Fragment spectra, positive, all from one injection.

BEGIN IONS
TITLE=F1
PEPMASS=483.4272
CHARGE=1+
483.4274 100 C27H55N4O3+ (precursor)
420.3598 10
72.0812 9 C4H10N+
378.3362 9 C24H44NO2+ (C3H11N3O lost)
100.0760 6 C5H10NO+
171.1495 6 C9H19N2O+
396.3497 6 C27H44N2+•
244.2026 6 C12H26N3O2+
377.3502 6
114.1021 5 C5H12N3+
238.2827 5
314.8407 5
277.0940 5
119.0275 4
273.0655 4
92.0431 4
END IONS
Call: C27H55N4O3+; most likely C27H54N4O3 as [M+H]+. No structure assigned. This scan alone may not settle the call. Estimated probability 0.86. Eluted at 280 s.
Chance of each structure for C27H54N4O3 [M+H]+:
  N=C(N)NCCCCNC(=O)CCCCCCCCCCCCCCCCCCCCC(=O)O (in silico) 12%
  CN(C)C(=N)NCCCCNC(=O)CCCCCCCCCCCCCCCCCCC(=O)O (in silico) 8%
  none of these 80%

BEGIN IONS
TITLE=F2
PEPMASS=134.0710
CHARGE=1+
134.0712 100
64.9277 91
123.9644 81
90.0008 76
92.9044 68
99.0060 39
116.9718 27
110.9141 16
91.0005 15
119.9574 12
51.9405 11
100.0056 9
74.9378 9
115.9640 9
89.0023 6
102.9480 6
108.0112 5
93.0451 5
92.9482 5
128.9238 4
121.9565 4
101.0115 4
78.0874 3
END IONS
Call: The ion is C7H8N3+. This scan alone may not settle the call. Much of the strong signal is not assigned to this ion. Eluted at 714 s.

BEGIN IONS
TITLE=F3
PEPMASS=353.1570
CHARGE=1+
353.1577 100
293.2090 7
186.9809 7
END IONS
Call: Ion formula probably C16H26NaO7+. This scan alone may not settle the call. Eluted at 289 s.

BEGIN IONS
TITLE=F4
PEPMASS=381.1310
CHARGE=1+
381.1311 100 C20H22NaO6+ (precursor)
209.0784 8 C9H14NaO4+ (C11H8O2 lost)
179.1055 4
END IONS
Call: Ion formula probably C20H22NaO6+. This scan alone may not settle the call. Estimated probability 0.80. Eluted at 345 s.

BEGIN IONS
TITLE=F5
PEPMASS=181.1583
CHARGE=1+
116.9718 100
181.1591 32 C12H21O+ (precursor)
139.9876 28
163.1481 23 C12H19+ (H2O lost)
83.0855 23 C6H11+ (C6H10O lost)
81.0701 19 C6H9+ (C6H12O lost)
107.0854 18 C8H11+ (C4H10O lost)
55.0547 16 C4H7+ (C8H14O lost)
69.0701 13 C5H9+ (C7H12O lost)
121.1011 13 C9H13+ (C3H8O lost)
123.0805 13 C8H11O+ (C4H10 lost)
93.0698 9 C7H9+ (C5H12O lost)
97.1011 9 C7H13+ (C5H8O lost)
57.0703 8 C4H9+ (C8H12O lost)
140.0685 8
98.9617 7
80.9283 6
62.9061 6
50.0127 6
END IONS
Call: The ion is C12H21O+. Estimated probability 1.00. Eluted at 421 s.

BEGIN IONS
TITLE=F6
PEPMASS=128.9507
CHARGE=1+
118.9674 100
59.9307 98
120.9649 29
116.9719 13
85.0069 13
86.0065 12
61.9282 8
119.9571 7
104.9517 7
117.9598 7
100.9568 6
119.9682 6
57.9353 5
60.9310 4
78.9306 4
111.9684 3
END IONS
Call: Reads as inorganic or metal-containing ion. Estimated probability 0.80. Eluted at 717 s.

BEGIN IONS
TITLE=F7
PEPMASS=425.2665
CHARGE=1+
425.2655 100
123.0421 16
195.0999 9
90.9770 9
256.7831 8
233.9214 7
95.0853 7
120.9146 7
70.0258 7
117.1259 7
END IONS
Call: Ion formula probably C25H38NaO4+. Eluted at 320 s.

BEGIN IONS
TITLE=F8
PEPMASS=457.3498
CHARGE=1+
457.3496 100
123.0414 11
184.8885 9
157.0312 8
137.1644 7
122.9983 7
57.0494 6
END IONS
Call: Ion formula probably C24H50NaO6+. This scan alone may not settle the call. Eluted at 470 s.

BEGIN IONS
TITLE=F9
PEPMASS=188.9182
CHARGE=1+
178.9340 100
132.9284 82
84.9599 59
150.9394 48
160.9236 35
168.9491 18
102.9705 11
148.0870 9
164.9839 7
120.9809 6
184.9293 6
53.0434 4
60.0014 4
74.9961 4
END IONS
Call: Reads as inorganic or metal-containing ion. Estimated probability 0.80. Eluted at 728 s.

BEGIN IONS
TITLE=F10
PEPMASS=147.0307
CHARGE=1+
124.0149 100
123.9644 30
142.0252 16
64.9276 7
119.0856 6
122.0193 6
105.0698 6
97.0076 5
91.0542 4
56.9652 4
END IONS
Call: Unknown. Eluted at 428 s.

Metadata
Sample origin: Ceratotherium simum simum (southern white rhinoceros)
Instrument: Q Exactive
Setting: zoo
Sex: female
Extract: methanol-water (1:1)
Material: feces
Latitude and longitude as deposited: 32.88 N, 117.23 W
Method: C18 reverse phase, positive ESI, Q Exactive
Health: healthy
Project: SD Zoo - Rhino fecal samples 2019
